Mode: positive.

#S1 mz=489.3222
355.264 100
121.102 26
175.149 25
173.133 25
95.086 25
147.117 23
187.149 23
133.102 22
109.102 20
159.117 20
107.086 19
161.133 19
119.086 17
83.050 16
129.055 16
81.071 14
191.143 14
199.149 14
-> Tentative composition C29H45O6+. Observed at 15.0 min.
Assigned peaks: 81.071 = C6H9+; 83.050 = C5H7O+; 95.086 = C7H11+; 107.086 = C8H11+; 109.102 = C8H13+; 119.086 = C9H11+; 121.102 = C9H13+; 129.055 = C6H9O3+; 133.102 = C10H13+; 147.117 = C11H15+; 159.117 = C12H15+; 161.133 = C12H17+; 173.133 = C13H17+; 175.149 = C13H19+; 187.149 = C14H19+; 199.149 = C15H19+; 355.264 = C24H35O2+
Candidates for C29H44O6 [M+H]+, with the chance of each: CC1(C)CCC2(C(=O)O)CCC3=C(CCC4C3(C)CCC3C4(C)CC(O)C(O)C3(C)C(=O)O)C2C1 0.11; other 0.89

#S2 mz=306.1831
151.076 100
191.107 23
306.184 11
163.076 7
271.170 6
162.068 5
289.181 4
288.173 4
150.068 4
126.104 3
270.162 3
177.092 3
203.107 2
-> Candidate ion formulas, none certain: C16H24N3O3+, score 0.51. If right, neutral C16H23N3O3, [M+H]+. If C16H24N3O3+: peaks explained: 191.107 C12H15O2+, 163.076 C10H11O2+, 151.076 C9H11O2+. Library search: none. Observed at 15.0 min.

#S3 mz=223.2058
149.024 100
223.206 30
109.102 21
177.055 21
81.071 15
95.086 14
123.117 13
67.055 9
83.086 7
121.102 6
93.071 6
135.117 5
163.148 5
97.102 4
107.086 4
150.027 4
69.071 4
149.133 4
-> C15H27O+; most likely C15H26O as [M+H]+. No structure assigned. Some main peaks are unassigned, so the spectrum may be mixed. Observed at 15.0 min.

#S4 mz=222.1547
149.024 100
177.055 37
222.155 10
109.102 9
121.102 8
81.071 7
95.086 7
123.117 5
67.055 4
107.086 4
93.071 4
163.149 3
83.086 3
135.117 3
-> Tentative composition C12H22NaO2+. The selected precursor is its M+1 isotope peak. Observed at 15.1 min.

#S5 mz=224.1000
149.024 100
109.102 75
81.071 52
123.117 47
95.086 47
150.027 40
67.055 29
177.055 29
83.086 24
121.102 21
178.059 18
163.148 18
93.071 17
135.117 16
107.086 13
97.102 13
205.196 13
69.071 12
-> [M+H]+ of C12H14O4, probably Diethyl phthalate, CCOC(=O)c1ccccc1C(=O)OCC. Class: Benzene and substituted derivatives. The selected precursor is its M+1 isotope peak. Observed at 15.1 min.

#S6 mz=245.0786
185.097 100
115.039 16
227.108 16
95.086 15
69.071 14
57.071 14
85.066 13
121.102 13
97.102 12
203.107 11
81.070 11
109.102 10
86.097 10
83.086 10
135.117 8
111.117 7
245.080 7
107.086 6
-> Tentative composition C12H14NaO4+. Observed at 15.1 min.

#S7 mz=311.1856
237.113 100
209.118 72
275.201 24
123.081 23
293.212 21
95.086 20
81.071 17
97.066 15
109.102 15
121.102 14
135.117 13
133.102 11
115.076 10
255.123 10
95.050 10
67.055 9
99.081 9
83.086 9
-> C17H27O5+; most likely C17H26O5 as [M+H]+. No structure assigned. Observed at 15.1 min.
Assigned peaks: 67.055 = C5H7+; 81.071 = C6H9+; 83.086 = C6H11+; 95.050 = C6H7O+; 95.086 = C7H11+; 97.066 = C6H9O+; 99.081 = C6H11O+; 109.102 = C8H13+; 115.076 = C6H11O2+; 121.102 = C9H13+; 123.081 = C8H11O+; 133.102 = C10H13+; 135.117 = C10H15+; 209.118 = C12H17O3+; 237.113 = C13H17O4+ (loss of C4H10O); 255.123 = C13H19O5+ (loss of C4H8)

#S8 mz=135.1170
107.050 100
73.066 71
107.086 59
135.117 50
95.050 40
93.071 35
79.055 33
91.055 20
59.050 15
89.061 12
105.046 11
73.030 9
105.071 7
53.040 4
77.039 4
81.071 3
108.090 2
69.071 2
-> Composition C10H15+; not identified further. Observed at 15.1 min.

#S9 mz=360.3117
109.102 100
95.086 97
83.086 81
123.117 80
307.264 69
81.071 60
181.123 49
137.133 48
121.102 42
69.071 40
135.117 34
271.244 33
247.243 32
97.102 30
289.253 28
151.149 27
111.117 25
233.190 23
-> C20H42NO4+; most likely C20H38O4 as [M+NH4]+. No structure assigned. Observed at 15.1 min.
Assigned peaks: 69.071 = C5H9+; 81.071 = C6H9+; 83.086 = C6H11+; 95.086 = C7H11+; 97.102 = C7H13+; 109.102 = C8H13+; 111.117 = C8H15+; 121.102 = C9H13+; 123.117 = C9H15+; 135.117 = C10H15+; 137.133 = C10H17+; 151.149 = C11H19+; 181.123 = C11H17O2+; 247.243 = C18H31+; 271.244 = C20H31+ (loss of H11NO4); 289.253 = C20H33O+ (loss of H9NO3); 307.264 = C20H35O2+ (loss of 2 H2O + NH3)

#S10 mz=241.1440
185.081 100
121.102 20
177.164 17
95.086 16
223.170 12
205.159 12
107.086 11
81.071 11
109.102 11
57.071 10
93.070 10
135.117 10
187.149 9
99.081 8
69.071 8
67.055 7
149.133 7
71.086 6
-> C13H21O4+; most likely C13H20O4 as [M+H]+. No structure assigned. Observed at 15.1 min.
Assigned peaks: 57.071 = C4H9+; 67.055 = C5H7+; 69.071 = C5H9+; 71.086 = C5H11+; 81.071 = C6H9+; 93.070 = C7H9+; 95.086 = C7H11+; 99.081 = C6H11O+; 107.086 = C8H11+; 109.102 = C8H13+; 121.102 = C9H13+; 135.117 = C10H15+; 149.133 = C11H17+ (loss of C2H4O4); 185.081 = C9H13O4+ (loss of C4H8)

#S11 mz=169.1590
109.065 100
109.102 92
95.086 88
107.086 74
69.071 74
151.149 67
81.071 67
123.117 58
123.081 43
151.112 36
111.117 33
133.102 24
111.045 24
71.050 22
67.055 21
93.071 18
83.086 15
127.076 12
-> C11H21O+; most likely C11H20O as [M+H]+. No structure assigned. Observed at 15.1 min.
Assigned peaks: 67.055 = C5H7+; 69.071 = C5H9+; 71.050 = C4H7O+ (loss of C7H14); 81.071 = C6H9+ (loss of C5H12O); 83.086 = C6H11+ (loss of C5H10O); 95.086 = C7H11+ (loss of C4H10O); 107.086 = C8H11+ (loss of C3H10O); 109.102 = C8H13+ (loss of C3H8O); 111.117 = C8H15+ (loss of C3H6O); 123.117 = C9H15+ (loss of C2H6O); 151.149 = C11H19+ (loss of H2O)
Candidates for C11H20O [M+H]+, with the chance of each: 4,8-Dimethylnona-3,7-dien-2-ol, CC(C)=CCCC(C)=CC(C)O 0.09; 5,7-dimethylnon-5-en-2-one, CCC(C)C=C(C)CCC(C)=O 0.07; 6,8-dimethylnon-5-en-2-one, CC(=O)CCC=C(C)CC(C)C 0.06; 5-methyldec-5-en-2-one, CCCCC=C(C)CCC(C)=O 0.06; other 0.72

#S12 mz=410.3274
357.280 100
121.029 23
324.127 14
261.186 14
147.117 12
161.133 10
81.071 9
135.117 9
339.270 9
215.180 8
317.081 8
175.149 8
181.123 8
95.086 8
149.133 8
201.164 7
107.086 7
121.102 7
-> C24H44NO4+; most likely C24H40O4 as [M+NH4]+. No structure assigned. Class: Steroids and steroid derivatives. Observed at 15.1 min.
Assigned peaks: 81.071 = C6H9+; 95.086 = C7H11+; 107.086 = C8H11+; 121.029 = C7H5O2+; 121.102 = C9H13+; 135.117 = C10H15+; 147.117 = C11H15+; 149.133 = C11H17+; 161.133 = C12H17+; 175.149 = C13H19+; 181.123 = C11H17O2+; 201.164 = C15H21+; 215.180 = C16H23+; 339.270 = C24H35O+ (loss of H9NO3); 357.280 = C24H37O2+ (loss of 2 H2O + NH3)
Candidates for C24H40O4 [M+NH4]+, with the chance of each: CC(CCC(=O)O)C1CCC2C3CCC4CC(O)CCC4(C)C3C(O)CC12C 0.07; Deoxycholic acid, CC(CCC(=O)O)C1CCC2C3CCC4CC(O)CCC4(C)C3CC(O)C12C 0.06; Hyodeoxycholic acid, CC(CCC(=O)O)C1CCC2C3CC(O)C4CC(O)CCC4(C)C3CCC12C 0.06; CC1CCC2(C)C(C1)CC(O)C1C3CCC(C(C)CCC(=O)O)C3C(O)CC12 0.04; 1beta,3alpha-Dihydroxy-5beta-cholan-24-oic Acid, CC(CCC(=O)O)C1CCC2C3CCC4CC(O)CC(O)C4(C)C3CCC12C 0.04; other 0.73

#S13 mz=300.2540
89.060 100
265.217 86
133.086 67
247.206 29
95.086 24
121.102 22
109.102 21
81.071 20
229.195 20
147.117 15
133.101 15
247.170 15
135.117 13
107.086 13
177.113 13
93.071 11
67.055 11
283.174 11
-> C17H34NO3+; most likely C17H30O3 as [M+NH4]+. No structure assigned. Observed at 15.1 min.
Assigned peaks: 67.055 = C5H7+; 81.071 = C6H9+; 93.071 = C7H9+; 95.086 = C7H11+; 107.086 = C8H11+; 109.102 = C8H13+; 121.102 = C9H13+; 133.101 = C10H13+; 135.117 = C10H15+; 147.117 = C11H15+; 229.195 = C17H25+ (loss of H9NO3); 247.206 = C17H27O+ (loss of 2 H2O + NH3); 265.217 = C17H29O2+ (loss of H2O + NH3)

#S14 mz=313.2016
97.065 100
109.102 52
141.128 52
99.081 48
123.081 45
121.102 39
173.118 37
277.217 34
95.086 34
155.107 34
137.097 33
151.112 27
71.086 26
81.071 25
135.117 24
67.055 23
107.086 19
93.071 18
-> C17H29O5+; most likely C17H28O5 as [M+H]+. No structure assigned. Observed at 15.2 min.
Assigned peaks: 67.055 = C5H7+; 71.086 = C5H11+; 81.071 = C6H9+; 93.071 = C7H9+; 95.086 = C7H11+; 97.065 = C6H9O+; 99.081 = C6H11O+; 107.086 = C8H11+; 109.102 = C8H13+; 121.102 = C9H13+; 123.081 = C8H11O+; 135.117 = C10H15+; 137.097 = C9H13O+; 141.128 = C9H17O+; 151.112 = C10H15O+; 155.107 = C9H15O2+; 173.118 = C9H17O3+

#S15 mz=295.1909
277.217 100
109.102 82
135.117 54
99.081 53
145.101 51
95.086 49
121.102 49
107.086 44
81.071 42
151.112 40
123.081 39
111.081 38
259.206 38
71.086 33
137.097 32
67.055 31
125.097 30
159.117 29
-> Composition C17H27O4+; not identified further. Observed at 15.2 min.
Assigned peaks: 67.055 = C5H7+; 71.086 = C5H11+; 81.071 = C6H9+; 95.086 = C7H11+; 99.081 = C6H11O+; 107.086 = C8H11+; 109.102 = C8H13+; 111.081 = C7H11O+; 121.102 = C9H13+; 123.081 = C8H11O+; 125.097 = C8H13O+; 135.117 = C10H15+; 137.097 = C9H13O+; 145.101 = C11H13+; 151.112 = C10H15O+; 159.117 = C12H15+

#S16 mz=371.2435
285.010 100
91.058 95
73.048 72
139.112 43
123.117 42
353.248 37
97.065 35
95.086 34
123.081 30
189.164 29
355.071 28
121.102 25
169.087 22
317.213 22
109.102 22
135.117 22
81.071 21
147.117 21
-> C20H35O6+; most likely C20H34O6 as [M+H]+. No structure assigned. Observed at 15.2 min.
Assigned peaks: 81.071 = C6H9+; 95.086 = C7H11+; 97.065 = C6H9O+; 109.102 = C8H13+; 121.102 = C9H13+; 123.081 = C8H11O+; 123.117 = C9H15+; 135.117 = C10H15+; 139.112 = C9H15O+; 147.117 = C11H15+; 169.087 = C9H13O3+; 189.164 = C14H21+; 317.213 = C20H29O3+ (loss of 3 H2O)

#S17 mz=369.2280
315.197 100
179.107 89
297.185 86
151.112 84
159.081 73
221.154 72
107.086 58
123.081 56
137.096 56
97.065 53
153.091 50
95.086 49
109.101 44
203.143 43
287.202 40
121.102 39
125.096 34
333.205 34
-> C20H33O6+; most likely C20H32O6 as [M+H]+. No structure assigned. Observed at 15.2 min.
Assigned peaks: 95.086 = C7H11+; 97.065 = C6H9O+; 107.086 = C8H11+; 109.101 = C8H13+; 121.102 = C9H13+; 123.081 = C8H11O+; 125.096 = C8H13O+; 137.096 = C9H13O+; 151.112 = C10H15O+; 153.091 = C9H13O2+; 159.081 = C11H11O+; 179.107 = C11H15O2+; 203.143 = C14H19O+; 221.154 = C14H21O2+; 287.202 = C19H27O2+ (loss of CH6O4); 297.185 = C20H25O2+ (loss of H8O4); 315.197 = C20H27O3+ (loss of 3 H2O)

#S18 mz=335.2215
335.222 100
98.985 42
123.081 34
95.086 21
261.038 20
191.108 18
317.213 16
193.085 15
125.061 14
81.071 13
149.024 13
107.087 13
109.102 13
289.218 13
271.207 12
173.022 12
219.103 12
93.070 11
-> Composition C20H31O4+; not identified further. Observed at 15.2 min.
Assigned peaks: 81.071 = C6H9+; 93.070 = C7H9+; 95.086 = C7H11+; 107.087 = C8H11+; 109.102 = C8H13+; 123.081 = C8H11O+; 125.061 = C7H9O2+; 149.024 = C8H5O3+; 191.108 = C12H15O2+; 219.103 = C13H15O3+; 271.207 = C19H27O+ (loss of CH2O2 + H2O); 289.218 = C19H29O2+ (loss of CH2O2); 317.213 = C20H29O3+ (loss of H2O); 335.222 = C20H31O4+ precursor

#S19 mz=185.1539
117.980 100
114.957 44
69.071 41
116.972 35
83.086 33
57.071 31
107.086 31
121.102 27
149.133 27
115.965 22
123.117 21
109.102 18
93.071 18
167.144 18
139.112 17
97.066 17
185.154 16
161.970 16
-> C11H21O2+; most likely C11H20O2 as [M+H]+. No structure assigned. Observed at 15.2 min.
Assigned peaks: 57.071 = C4H9+; 69.071 = C5H9+; 83.086 = C6H11+; 93.071 = C7H9+ (loss of C4H12O2); 97.066 = C6H9O+ (loss of C5H12O); 107.086 = C8H11+ (loss of C3H10O2); 109.102 = C8H13+ (loss of C3H8O2); 121.102 = C9H13+ (loss of C2H8O2); 123.117 = C9H15+ (loss of C2H6O2); 139.112 = C9H15O+ (loss of C2H6O); 149.133 = C11H17+ (loss of 2 H2O); 167.144 = C11H19O+ (loss of H2O); 185.154 = C11H21O2+ precursor

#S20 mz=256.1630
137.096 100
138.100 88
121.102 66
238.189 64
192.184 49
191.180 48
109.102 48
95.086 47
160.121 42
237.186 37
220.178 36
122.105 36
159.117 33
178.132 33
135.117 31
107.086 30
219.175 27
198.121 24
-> Composition C14H23O4+; not identified further. The selected precursor is its M+1 isotope peak. Observed at 15.2 min.

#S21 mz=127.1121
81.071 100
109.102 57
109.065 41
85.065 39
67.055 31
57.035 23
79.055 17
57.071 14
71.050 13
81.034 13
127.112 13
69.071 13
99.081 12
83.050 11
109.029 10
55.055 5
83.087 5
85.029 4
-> C8H15O+; most likely C8H14O as [M+H]+. No structure assigned. Observed at 15.3 min.
Assigned peaks: 55.055 = C4H7+ (loss of C4H8O); 57.035 = C3H5O+ (loss of C5H10); 57.071 = C4H9+ (loss of C4H6O); 67.055 = C5H7+ (loss of C3H8O); 69.071 = C5H9+ (loss of C3H6O); 71.050 = C4H7O+ (loss of C4H8); 79.055 = C6H7+ (loss of C2H8O); 81.071 = C6H9+ (loss of C2H6O); 83.050 = C5H7O+ (loss of C3H8); 83.087 = C6H11+ (loss of C2H4O); 85.065 = C5H9O+ (loss of C3H6); 99.081 = C6H11O+ (loss of C2H4); 109.102 = C8H13+ (loss of H2O); 127.112 = C8H15O+ precursor

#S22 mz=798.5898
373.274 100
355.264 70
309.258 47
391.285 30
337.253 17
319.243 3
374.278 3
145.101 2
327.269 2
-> Likely 12-Ketolithocholic acid, CC(CCC(=O)O)C1CCC2C3CCC4CC(O)CCC4(C)C3CC(=O)C12C or a close isomer (C24H38O4, [2M+NH4]+). Class: Steroids and steroid derivatives. Another ion of the same compound would help confirm this. Observed at 15.3 min.
Assigned peaks: 309.258 = C23H33+; 337.253 = C24H33O+; 355.264 = C24H35O2+; 373.274 = C24H37O3+; 391.285 = C24H39O4+

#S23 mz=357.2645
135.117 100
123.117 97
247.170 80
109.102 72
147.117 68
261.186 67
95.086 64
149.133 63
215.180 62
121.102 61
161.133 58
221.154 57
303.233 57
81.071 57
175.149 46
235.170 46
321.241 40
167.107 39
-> C20H37O5+; most likely C20H36O5 as [M+H]+. No structure assigned. This scan alone may not settle the call. Observed at 15.3 min.
Assigned peaks: 81.071 = C6H9+; 95.086 = C7H11+; 109.102 = C8H13+; 121.102 = C9H13+; 123.117 = C9H15+; 135.117 = C10H15+; 147.117 = C11H15+; 149.133 = C11H17+; 161.133 = C12H17+; 167.107 = C10H15O2+; 175.149 = C13H19+; 261.186 = C17H25O2+ (loss of C3H12O3); 303.233 = C20H31O2+ (loss of 3 H2O)

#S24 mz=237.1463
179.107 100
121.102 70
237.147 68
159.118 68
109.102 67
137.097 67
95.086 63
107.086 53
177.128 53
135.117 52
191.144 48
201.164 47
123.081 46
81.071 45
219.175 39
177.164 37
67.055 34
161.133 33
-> Tentative composition C12H22NaO3+. This scan alone may not settle the call. Observed at 15.3 min.
Assigned peaks: 67.055 = C5H7+; 81.071 = C6H9+; 95.086 = C7H11+; 107.086 = C8H11+; 109.102 = C8H13+; 121.102 = C9H13+; 123.081 = C8H11O+; 135.117 = C10H15+; 137.097 = C9H13O+; 159.118 = C12H15+ (loss of H7NaO3); 161.133 = C12H17+ (loss of H5NaO3); 177.128 = C12H17O+ (loss of H5NaO2); 237.147 = C12H22NaO3+ precursor

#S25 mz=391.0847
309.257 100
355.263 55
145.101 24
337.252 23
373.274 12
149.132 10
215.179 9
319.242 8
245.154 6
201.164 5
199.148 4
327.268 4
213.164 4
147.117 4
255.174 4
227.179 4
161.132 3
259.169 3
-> Small ions: 149.132 C11H17+, 145.101 C11H13+. No formula scored well. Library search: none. Observed at 15.3 min.

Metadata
Organism: Mus musculus
Instrument: Q-Exactive
Study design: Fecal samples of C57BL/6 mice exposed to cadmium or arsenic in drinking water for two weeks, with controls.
Sample metadata: time: 2 weeks exposure; method: nanoLC Q-Exactive positive DDA; strain: C57BL/6; material: feces; medium: drinking water
Title: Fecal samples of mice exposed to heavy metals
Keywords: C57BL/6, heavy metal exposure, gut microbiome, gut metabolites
